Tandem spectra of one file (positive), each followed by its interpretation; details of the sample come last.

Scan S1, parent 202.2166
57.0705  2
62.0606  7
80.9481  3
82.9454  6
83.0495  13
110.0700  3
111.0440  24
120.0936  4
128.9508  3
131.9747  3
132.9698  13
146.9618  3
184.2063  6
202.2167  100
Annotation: C12H28NO+; most likely C12H27NO as [M+H]+. No structure assigned. Elutes at 273 s.

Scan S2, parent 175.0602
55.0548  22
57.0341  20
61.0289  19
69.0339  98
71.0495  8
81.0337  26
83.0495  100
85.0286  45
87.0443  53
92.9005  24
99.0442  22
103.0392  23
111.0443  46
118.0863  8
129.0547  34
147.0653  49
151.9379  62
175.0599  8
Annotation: C7H11O5+; most likely C7H10O5 as [M+H]+. No structure assigned. Estimated probability 0.73. Elutes at 283 s.
Structure candidates, most likely first: O=COC1COC2C(O)COC12 as [M+H]+ 0.24; [2-(3,4-dihydroxyoxolan-2-yl)-2-hydroxyethyl] formate, O=COCC(O)C1OCC(O)C1O as [M+H-H2O]+ 0.06; 3,5,10,11-tetraoxatricyclo[6.2.1.02,6]undecan-7-ol, OC1C2COC(O2)C2OCOC12 as [M+H]+ 0.06; other 0.64
Fragment ions: 175.0599 = C7H11O5+ precursor; 147.0653 = C6H11O4+ (loss of CO); 129.0547 = C6H9O3+ (loss of CH2O2); 111.0443 = C6H7O2+ (loss of CH2O2 + H2O); 103.0392 = C4H7O3+ (loss of C3H4O2); 99.0442 = C5H7O2+ (loss of C2H4O3); 87.0443 = C4H7O2+ (loss of C3H4O3); 85.0286 = C4H5O2+ (loss of C3H6O3); 83.0495 = C5H7O+ (loss of C2H4O4); 81.0337 = C5H5O+ (loss of C2H6O4); 71.0495 = C4H7O+; 69.0339 = C4H5O+; 61.0289 = C2H5O2+; 57.0341 = C3H5O+; 55.0548 = C4H7+

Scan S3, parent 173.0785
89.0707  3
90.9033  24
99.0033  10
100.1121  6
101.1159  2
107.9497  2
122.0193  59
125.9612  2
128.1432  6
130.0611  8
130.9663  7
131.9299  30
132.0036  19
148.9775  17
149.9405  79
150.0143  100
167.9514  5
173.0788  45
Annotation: Tentative composition C6H14NaO4+. A better scan would help confirm this. Some main peaks are unassigned, so the spectrum may be mixed. Elutes at 273 s.

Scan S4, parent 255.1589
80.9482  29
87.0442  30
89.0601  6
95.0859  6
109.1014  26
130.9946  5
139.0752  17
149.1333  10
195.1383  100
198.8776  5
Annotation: C14H23O4+; most likely C14H22O4 as [M+H]+. No structure assigned. Estimated probability 0.85. Elutes at 283 s.
Fragment ions: 195.1383 = C12H19O2+ (loss of C2H4O2); 149.1333 = C11H17+; 139.0752 = C8H11O2+; 109.1014 = C8H13+; 95.0859 = C7H11+; 87.0442 = C4H7O2+

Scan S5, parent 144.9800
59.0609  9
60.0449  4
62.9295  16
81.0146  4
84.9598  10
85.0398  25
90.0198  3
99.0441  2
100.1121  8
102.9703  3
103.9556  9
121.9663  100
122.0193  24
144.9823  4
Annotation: Likely inorganic or metal-containing ion. A better scan would help confirm this. Estimated probability 0.78. Elutes at 281 s.

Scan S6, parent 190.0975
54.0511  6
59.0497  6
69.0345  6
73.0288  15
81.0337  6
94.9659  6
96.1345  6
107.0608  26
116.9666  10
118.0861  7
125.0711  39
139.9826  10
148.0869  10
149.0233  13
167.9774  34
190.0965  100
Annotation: Composition C10H12N3O+; not identified further. A better scan would help confirm this. Elutes at 281 s.

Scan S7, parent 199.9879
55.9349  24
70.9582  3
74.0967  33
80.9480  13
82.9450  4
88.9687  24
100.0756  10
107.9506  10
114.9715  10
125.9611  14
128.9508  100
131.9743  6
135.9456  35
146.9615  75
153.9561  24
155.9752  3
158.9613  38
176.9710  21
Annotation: Likely inorganic or metal-containing ion. Estimated probability 0.80. Elutes at 282 s.

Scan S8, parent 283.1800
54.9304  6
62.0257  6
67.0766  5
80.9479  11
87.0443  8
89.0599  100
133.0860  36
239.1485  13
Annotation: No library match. Formula candidates: C10H27N4O3S+, score 0.33. Small ions: 133.0860 C6H13O3+, 89.0599 C4H9O2+. Elutes at 280 s.

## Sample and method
Mass spectrometer: Q Exactive
Run type: blank
Method: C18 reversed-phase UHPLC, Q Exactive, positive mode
Project: EMP 500 Metabolomics
